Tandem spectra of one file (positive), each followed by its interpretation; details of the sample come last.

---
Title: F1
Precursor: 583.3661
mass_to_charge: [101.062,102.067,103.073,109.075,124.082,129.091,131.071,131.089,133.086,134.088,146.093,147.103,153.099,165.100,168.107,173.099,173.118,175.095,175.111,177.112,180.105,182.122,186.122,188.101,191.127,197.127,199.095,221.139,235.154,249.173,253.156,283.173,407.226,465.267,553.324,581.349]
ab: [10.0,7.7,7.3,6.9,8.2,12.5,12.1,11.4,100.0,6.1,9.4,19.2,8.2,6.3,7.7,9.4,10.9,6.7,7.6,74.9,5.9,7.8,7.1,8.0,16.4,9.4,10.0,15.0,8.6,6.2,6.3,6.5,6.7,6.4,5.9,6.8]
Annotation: Fragments with one fitting formula: 133.086 C6H13O3+, 129.091 C7H13O2+. Observed at 410 s.

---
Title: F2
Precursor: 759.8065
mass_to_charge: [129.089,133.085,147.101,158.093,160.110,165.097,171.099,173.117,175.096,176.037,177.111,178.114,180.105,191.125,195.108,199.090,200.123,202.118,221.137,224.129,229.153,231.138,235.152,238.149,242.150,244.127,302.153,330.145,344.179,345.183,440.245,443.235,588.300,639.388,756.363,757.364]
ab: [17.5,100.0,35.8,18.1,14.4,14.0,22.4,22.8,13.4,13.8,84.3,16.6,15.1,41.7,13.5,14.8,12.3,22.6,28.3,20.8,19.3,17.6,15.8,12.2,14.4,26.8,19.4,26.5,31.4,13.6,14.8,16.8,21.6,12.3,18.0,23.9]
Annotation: Fragments with one fitting formula: 173.117 C9H17O3+, 147.101 C7H15O3+, 133.085 C6H13O3+. Observed at 447 s.

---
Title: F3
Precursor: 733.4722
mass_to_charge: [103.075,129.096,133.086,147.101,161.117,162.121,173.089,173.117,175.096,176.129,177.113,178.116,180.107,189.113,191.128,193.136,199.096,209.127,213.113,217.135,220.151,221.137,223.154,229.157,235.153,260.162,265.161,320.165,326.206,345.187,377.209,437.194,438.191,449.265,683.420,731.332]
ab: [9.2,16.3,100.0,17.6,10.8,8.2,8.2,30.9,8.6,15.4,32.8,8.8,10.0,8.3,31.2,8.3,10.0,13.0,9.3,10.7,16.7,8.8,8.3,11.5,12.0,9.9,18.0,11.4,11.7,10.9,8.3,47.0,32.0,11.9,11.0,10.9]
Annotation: Fragments with one fitting formula: 173.117 C9H17O3+, 161.117 C8H17O3+, 133.086 C6H13O3+, 103.075 C5H11O2+. Observed at 459 s.

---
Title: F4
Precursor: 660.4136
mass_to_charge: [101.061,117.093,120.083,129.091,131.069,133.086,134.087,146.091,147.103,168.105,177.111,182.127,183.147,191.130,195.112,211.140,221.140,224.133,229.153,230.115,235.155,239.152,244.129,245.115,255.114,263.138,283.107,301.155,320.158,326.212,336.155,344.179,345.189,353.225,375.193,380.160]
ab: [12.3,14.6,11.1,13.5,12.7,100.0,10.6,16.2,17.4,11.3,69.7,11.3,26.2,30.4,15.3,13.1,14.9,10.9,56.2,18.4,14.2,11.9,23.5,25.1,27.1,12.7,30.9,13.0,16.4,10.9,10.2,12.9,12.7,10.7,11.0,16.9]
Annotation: Fragments with one fitting formula: 133.086 C6H13O3+, 129.091 C7H13O2+. Observed at 391 s.

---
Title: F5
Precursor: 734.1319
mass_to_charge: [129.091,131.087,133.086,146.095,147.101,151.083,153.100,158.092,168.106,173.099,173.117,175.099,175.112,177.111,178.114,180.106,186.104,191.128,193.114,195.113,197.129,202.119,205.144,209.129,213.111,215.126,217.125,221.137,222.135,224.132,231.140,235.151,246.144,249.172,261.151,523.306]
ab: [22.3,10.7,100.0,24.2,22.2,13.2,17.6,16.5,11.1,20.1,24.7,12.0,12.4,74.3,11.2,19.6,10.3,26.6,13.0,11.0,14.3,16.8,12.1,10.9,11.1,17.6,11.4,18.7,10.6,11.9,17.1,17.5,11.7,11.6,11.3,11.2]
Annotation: Fragments with one fitting formula: 173.117 C9H17O3+, 158.092 C6H12N3O2+, 133.086 C6H13O3+, 129.091 C7H13O2+. Observed at 429 s.

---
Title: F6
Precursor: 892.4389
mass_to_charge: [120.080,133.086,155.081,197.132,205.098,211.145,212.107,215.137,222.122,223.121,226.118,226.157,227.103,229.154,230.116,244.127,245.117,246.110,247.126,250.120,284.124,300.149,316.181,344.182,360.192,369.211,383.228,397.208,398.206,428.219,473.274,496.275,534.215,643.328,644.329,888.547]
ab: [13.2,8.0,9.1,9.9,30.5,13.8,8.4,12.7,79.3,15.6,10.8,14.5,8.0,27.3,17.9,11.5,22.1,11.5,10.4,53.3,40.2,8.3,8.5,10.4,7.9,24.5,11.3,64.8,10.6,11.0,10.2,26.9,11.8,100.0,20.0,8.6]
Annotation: Fragments with one fitting formula: 133.086 C6H13O3+, 120.080 C8H10N+. Observed at 378 s.

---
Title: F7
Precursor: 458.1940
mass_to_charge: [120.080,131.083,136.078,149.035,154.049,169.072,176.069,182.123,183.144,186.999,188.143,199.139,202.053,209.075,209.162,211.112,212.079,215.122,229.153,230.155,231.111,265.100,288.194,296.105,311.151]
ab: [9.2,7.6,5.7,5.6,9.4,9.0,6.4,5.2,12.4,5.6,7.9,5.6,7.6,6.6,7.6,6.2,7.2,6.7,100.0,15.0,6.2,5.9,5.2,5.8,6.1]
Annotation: Fragments with one fitting formula: 169.072 C6H9N4O2+, 154.049 C7H8NO3+. Observed at 495 s.

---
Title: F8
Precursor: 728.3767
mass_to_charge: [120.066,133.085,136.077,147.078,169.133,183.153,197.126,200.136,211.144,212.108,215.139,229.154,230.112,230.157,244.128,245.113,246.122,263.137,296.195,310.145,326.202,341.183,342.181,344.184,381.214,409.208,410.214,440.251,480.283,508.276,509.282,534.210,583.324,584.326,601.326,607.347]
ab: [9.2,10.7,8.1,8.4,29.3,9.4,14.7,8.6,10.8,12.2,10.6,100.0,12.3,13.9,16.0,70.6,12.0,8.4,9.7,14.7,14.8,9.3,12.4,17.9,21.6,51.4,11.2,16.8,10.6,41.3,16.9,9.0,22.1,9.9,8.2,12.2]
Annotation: Fragments with one fitting formula: 169.133 C9H17N2O+, 133.085 C6H13O3+. Observed at 375 s.

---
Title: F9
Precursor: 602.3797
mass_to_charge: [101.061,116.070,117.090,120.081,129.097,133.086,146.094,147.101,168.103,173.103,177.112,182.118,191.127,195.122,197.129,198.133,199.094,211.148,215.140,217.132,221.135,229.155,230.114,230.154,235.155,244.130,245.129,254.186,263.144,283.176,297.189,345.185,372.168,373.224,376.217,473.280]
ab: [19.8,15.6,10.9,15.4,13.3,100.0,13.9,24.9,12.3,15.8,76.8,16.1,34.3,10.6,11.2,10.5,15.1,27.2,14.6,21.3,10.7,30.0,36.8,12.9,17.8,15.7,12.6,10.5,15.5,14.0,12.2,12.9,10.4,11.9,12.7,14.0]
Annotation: Fragments with one fitting formula: 147.101 C7H15O3+, 133.086 C6H13O3+, 120.081 C8H10N+, 116.070 C5H10NO2+. Observed at 389 s.

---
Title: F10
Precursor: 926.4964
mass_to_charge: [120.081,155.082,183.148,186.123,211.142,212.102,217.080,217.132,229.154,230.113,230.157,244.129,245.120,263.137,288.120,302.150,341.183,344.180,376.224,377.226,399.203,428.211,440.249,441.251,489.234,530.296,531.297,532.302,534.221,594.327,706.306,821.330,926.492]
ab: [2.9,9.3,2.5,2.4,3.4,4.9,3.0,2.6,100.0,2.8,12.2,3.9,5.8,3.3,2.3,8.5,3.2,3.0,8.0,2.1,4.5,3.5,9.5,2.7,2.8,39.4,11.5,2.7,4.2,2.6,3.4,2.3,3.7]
ion: [null,"C7H11N2O2+",null,null,null,"C9H14N3O3+",null,null,"C11H21N2O3+",null,null,null,null,null,null,"C16H20N3O3+",null,null,null,null,null,null,null,null,null,null,null,null,null,null,null,null,"C45H68N9O12+ precursor"]
Annotation: C45H68N9O12+; most likely C45H67N9O12 as [M+H]+. No structure assigned. Observed at 290 s.

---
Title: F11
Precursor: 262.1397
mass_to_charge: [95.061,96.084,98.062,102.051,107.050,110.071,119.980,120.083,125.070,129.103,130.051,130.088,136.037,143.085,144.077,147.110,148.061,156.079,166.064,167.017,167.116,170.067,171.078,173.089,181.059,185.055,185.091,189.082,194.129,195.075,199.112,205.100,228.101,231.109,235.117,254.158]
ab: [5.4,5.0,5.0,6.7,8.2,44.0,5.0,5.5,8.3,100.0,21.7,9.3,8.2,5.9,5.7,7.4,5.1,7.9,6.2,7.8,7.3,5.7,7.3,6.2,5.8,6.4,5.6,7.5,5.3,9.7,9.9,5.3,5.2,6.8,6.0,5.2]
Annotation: Fragments with one fitting formula: 148.061 C6H6N5+, 144.077 C5H10N3O2+, 110.071 C5H8N3+. Observed at 71 s.

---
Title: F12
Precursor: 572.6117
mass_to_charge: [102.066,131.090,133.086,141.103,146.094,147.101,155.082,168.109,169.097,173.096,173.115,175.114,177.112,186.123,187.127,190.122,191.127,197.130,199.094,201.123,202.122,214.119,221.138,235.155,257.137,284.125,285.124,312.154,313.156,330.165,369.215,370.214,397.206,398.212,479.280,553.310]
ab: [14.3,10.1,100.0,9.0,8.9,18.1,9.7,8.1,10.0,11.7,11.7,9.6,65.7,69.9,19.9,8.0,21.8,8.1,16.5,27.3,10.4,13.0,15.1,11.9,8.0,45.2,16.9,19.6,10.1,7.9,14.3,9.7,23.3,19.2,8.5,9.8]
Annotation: Fragments with one fitting formula: 169.097 C8H13N2O2+, 155.082 C7H11N2O2+, 133.086 C6H13O3+, 102.066 C3H8N3O+. Observed at 410 s.

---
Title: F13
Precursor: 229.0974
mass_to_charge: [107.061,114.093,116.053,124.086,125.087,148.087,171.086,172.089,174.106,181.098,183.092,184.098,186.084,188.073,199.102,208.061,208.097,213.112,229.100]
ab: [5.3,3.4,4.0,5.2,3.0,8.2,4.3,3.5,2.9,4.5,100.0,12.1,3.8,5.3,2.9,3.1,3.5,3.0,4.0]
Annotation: Mass differences fit CH2O2 to 183.092. Fragments with one fitting formula: 148.087 C8H10N3+. Observed at 534 s.

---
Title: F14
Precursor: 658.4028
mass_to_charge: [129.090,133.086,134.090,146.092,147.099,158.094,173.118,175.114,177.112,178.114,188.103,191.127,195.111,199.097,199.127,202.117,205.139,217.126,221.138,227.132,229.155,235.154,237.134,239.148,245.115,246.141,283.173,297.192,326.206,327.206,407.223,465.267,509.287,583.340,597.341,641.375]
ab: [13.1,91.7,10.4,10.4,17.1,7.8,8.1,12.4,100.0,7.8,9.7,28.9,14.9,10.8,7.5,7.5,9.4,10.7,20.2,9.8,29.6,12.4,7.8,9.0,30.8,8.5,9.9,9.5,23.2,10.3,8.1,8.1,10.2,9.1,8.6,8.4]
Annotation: Fragments with one fitting formula: 173.118 C9H17O3+, 146.092 C5H12N3O2+, 133.086 C6H13O3+. Observed at 396 s.

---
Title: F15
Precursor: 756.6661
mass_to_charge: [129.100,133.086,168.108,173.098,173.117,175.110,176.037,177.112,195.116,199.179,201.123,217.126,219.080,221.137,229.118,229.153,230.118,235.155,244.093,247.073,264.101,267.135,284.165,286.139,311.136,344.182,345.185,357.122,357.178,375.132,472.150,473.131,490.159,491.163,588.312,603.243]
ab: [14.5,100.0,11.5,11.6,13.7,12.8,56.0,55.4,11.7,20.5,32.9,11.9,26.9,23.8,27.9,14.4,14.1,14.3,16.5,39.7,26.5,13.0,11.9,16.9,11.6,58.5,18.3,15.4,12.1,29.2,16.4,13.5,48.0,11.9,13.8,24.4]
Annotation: Fragments with one fitting formula: 173.117 C9H17O3+, 133.086 C6H13O3+. Observed at 404 s.

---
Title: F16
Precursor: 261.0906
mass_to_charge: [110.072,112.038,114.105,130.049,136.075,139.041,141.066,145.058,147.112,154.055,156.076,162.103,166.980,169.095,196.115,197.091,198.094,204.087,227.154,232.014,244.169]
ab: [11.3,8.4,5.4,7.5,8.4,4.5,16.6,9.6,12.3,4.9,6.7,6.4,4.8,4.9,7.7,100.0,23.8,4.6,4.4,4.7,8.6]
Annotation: Fragments with one fitting formula: 141.066 C6H9N2O2+, 130.049 C5H8NO3+. Observed at 88 s.

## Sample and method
Organism or sample type: Staphylococcus aureus
Instrument: maXis
Study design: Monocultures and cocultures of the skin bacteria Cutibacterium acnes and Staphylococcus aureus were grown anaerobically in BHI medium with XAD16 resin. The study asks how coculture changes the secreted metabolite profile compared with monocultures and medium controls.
Medium: BHI with XAD16
Material: culture XAD16 extract
Setting: anaerobic
Strain: JE2
Method: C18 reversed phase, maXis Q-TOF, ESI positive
Extract: methanol-water (4:1)
Treatment: monoculture
Dataset: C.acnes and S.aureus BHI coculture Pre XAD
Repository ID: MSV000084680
